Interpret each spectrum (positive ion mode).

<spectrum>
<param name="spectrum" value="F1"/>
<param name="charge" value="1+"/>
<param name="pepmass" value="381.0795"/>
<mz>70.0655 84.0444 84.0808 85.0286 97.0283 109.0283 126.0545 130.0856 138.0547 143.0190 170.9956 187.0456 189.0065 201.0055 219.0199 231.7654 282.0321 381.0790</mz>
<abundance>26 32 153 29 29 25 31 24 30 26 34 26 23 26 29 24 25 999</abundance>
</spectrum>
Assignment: Fragments with one fitting formula: 138.0547 C7H8NO2+, 97.0283 C5H5O2+, 85.0286 C4H5O2+, 84.0808 C5H10N+, 84.0444 C4H6NO+. Formula: undetermined. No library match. RT = 17 s

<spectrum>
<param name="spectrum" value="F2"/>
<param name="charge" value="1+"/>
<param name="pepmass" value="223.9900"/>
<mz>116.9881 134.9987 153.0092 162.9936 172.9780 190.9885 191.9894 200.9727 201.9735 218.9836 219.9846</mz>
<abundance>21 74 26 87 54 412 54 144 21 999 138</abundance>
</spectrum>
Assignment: Reads as metal adduct ion. RT = 14 s

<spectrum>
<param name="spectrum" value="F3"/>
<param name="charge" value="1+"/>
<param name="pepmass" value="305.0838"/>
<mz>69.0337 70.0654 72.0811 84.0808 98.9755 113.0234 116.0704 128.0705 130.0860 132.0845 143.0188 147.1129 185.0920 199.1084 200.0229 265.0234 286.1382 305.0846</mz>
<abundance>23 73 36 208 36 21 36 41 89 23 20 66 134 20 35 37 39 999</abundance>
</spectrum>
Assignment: Fragments with one fitting formula: 130.0860 C6H12NO2+, 128.0705 C6H10NO2+, 84.0808 C5H10N+, 72.0811 C4H10N+, 70.0654 C4H8N+. Formula: undetermined. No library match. RT = 18 s

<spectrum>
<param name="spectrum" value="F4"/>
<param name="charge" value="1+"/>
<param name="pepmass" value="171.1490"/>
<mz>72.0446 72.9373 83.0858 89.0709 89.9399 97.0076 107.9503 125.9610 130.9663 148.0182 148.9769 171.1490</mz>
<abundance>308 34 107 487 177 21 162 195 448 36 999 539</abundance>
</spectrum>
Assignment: Peaks explained: 89.0709 C3H9N2O+, 83.0858 C6H11+, 72.0446 C3H6NO+. Best ion formula, uncertain: C9H19N2O+. Some main peaks are unassigned, so the spectrum may be mixed. RT = 8 s

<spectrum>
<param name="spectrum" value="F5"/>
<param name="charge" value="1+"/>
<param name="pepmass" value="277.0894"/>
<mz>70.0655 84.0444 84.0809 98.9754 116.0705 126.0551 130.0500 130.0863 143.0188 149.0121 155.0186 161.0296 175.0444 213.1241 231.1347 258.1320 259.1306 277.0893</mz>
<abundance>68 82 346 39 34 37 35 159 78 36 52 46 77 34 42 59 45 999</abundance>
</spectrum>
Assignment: Fragments with one fitting formula: 130.0863 C6H12NO2+, 126.0551 C6H8NO2+, 84.0809 C5H10N+, 84.0444 C4H6NO+, 70.0655 C4H8N+. Formula: undetermined. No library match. RT = 18 s

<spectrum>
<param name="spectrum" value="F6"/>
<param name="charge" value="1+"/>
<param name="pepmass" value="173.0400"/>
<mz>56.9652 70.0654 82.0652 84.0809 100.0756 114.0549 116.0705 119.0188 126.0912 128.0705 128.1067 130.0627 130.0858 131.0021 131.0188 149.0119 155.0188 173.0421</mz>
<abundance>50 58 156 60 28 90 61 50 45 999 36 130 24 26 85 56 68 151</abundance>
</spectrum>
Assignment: Fragments with one fitting formula: 82.0652 C5H8N+, 70.0654 C4H8N+. Formula: undetermined. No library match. RT = 16 s

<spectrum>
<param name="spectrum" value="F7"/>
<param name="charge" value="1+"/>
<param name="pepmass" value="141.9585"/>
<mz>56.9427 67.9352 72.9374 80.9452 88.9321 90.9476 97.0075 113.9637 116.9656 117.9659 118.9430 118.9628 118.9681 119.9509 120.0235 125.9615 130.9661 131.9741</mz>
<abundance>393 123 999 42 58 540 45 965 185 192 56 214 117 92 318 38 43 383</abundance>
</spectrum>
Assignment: Reads as inorganic or metal-containing ion. RT = 3 s

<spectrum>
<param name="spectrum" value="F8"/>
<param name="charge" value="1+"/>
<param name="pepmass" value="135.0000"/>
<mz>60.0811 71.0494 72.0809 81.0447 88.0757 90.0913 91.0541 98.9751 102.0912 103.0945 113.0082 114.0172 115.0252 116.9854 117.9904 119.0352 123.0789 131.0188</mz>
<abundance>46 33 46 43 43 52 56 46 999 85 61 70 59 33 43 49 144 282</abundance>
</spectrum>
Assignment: Formula: undetermined. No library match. RT = 15 s

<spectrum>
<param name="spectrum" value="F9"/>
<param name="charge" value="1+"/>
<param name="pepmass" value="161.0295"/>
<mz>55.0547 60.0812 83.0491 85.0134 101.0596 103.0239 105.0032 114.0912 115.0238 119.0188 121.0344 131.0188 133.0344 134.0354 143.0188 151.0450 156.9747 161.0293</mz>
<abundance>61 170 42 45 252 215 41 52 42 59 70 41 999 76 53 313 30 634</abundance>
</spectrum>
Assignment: Reads as magnesium adduct ion (MgC4H9O5+). RT = 17 s

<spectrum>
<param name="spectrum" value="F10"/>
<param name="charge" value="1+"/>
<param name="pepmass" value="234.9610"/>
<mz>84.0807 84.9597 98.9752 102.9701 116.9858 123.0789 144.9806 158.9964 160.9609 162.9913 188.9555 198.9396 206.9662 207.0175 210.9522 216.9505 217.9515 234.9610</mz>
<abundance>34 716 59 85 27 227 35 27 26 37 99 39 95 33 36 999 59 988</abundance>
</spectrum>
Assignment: Reads as calcium adduct ion (CaC8H5NO3S+). RT = 14 s

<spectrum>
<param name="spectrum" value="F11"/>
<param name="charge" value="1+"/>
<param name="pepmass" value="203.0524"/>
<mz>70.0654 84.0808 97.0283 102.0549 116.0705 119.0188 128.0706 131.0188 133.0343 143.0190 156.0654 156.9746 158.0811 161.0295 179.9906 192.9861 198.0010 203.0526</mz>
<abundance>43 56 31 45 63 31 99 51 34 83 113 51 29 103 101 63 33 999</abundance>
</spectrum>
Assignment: Formula: undetermined. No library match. RT = 15 s

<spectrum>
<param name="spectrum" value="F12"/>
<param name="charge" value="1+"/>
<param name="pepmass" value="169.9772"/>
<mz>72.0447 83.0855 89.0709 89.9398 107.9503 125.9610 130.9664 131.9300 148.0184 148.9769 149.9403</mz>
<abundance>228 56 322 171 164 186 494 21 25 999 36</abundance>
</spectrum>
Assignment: Reads as inorganic or metal-containing ion. RT = 4 s

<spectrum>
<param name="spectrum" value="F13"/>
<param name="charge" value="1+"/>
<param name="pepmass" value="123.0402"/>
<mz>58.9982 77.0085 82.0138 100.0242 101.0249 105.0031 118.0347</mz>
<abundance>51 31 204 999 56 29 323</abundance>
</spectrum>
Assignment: Reads as magnesium adduct ion (MgC4H7N2O+). RT = 14 s

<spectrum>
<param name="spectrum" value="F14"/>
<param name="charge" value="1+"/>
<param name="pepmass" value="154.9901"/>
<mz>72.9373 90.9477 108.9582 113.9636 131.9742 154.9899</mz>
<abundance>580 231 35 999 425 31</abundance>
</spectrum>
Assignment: Reads as inorganic or metal-containing ion. RT = 6 s

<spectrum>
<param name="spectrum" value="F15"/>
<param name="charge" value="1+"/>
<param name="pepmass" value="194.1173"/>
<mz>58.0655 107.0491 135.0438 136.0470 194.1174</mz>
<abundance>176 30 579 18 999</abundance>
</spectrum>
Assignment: Neutral losses: C3H9N to 135.0438. [M]+ of C11H16NO2; a weak lead is (4-carboxyphenyl)methyl-trimethylazanium, C[N+](C)(C)Cc1ccc(C(=O)O)cc1 or something close to it. RT = 3 s.
Candidates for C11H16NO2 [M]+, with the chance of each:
- (4-carboxyphenyl)methyl-trimethylazanium, C[N+](C)(C)Cc1ccc(C(=O)O)cc1: 35%
- (3-carboxyphenyl)methyl-trimethylazanium, C[N+](C)(C)Cc1cccc(C(=O)O)c1: 6%
- none of these: 59%

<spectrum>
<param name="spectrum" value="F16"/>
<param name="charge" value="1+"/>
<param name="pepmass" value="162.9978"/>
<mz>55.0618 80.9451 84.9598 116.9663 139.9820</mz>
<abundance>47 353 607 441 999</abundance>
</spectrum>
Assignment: Reads as inorganic or metal-containing ion. RT = 6 s

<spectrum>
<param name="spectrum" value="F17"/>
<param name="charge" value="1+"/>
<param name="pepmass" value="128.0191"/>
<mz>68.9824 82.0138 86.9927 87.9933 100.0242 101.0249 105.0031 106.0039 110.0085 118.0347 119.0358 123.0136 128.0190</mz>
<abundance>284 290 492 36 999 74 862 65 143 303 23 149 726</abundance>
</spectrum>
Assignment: Reads as magnesium adduct ion (MgC3H6NO3+). RT = 13 s

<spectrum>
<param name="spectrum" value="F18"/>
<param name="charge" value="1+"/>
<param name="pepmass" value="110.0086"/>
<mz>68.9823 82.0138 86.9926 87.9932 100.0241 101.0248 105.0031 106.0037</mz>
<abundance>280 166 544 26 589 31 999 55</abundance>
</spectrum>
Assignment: Reads as magnesium adduct ion (MgC3H4NO2+). RT = 13 s

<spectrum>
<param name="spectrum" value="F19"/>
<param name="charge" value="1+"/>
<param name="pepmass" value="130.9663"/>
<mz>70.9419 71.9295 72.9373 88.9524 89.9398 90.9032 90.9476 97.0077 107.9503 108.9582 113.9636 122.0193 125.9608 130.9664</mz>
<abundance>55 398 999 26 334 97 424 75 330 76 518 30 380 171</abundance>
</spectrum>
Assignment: Reads as inorganic or metal-containing ion. RT = 3 s

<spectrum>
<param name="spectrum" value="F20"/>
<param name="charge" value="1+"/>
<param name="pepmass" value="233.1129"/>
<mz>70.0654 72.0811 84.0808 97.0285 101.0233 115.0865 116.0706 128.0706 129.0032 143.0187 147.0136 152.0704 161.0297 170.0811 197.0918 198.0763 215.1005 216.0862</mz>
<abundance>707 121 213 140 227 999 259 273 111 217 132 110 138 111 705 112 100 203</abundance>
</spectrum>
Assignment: Neutral losses: NH3 to 216.0862, H2O + NH3 to 198.0763, 2 H2O to 197.0918. Main product ions: 115.0865 C5H11N2O+, 70.0654 C4H8N+. Tentatively N2-Succinyl-ornithine, NCCCC(NC(=O)CCC(=O)O)C(=O)O (C9H16N2O5, [M+H]+). Class: Carboxylic acids and derivatives. RT = 18 s.
Candidates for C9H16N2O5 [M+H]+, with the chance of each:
- N2-Succinyl-ornithine, NCCCC(NC(=O)CCC(=O)O)C(=O)O: 63%
- none of these: 37%

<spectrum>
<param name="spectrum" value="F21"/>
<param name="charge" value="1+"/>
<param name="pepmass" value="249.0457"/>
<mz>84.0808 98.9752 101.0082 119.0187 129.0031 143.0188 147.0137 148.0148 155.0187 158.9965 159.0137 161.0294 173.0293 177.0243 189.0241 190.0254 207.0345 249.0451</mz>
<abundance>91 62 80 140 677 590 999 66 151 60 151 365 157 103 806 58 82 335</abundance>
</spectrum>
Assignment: Neutral losses: C2H4O2 to 189.0241. Formula: undetermined. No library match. RT = 17 s

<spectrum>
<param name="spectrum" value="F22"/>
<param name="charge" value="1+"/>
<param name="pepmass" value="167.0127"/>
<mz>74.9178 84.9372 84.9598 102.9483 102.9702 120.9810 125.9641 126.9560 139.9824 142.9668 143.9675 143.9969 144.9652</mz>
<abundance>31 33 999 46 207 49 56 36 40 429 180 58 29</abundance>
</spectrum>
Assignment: Reads as inorganic or metal-containing ion. RT = 8 s

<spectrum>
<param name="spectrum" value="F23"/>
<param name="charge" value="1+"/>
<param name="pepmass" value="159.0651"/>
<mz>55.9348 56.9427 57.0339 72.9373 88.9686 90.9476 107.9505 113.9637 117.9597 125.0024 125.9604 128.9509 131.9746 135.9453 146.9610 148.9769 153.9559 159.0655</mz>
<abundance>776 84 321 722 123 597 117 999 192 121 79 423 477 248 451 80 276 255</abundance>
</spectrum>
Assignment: Reads as inorganic or metal-containing ion. A better scan would help confirm this. RT = 3 s

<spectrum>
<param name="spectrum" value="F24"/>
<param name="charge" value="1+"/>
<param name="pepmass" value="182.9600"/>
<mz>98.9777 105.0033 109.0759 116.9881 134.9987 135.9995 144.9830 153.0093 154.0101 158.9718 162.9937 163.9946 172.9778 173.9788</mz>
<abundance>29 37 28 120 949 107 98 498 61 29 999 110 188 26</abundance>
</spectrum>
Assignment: Reads as calcium adduct ion (CaC6H2NO2Na+). RT = 14 s

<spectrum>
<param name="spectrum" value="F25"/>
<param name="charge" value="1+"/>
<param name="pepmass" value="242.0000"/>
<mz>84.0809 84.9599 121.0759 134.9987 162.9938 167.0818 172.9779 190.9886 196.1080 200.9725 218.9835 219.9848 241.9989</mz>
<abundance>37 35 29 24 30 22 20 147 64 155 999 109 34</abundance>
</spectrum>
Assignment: Reads as inorganic or metal-containing ion. RT = 15 s

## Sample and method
Species: Mus musculus
Instrument: Q Exactive
Sample metadata: time: surgery; method: C18 reverse phase, positive mode, Q Exactive; sleep: sleep deprivation; latitude and longitude as deposited: 42.06 N, 87.67 W; material: stool; treatment: MV; extract: methanol-water (1:1); strain: C57BL/6N
Title: ONR Primary - Stool
Keywords: sleep, GNPS, ONR, Stool, Metabolomics
Repository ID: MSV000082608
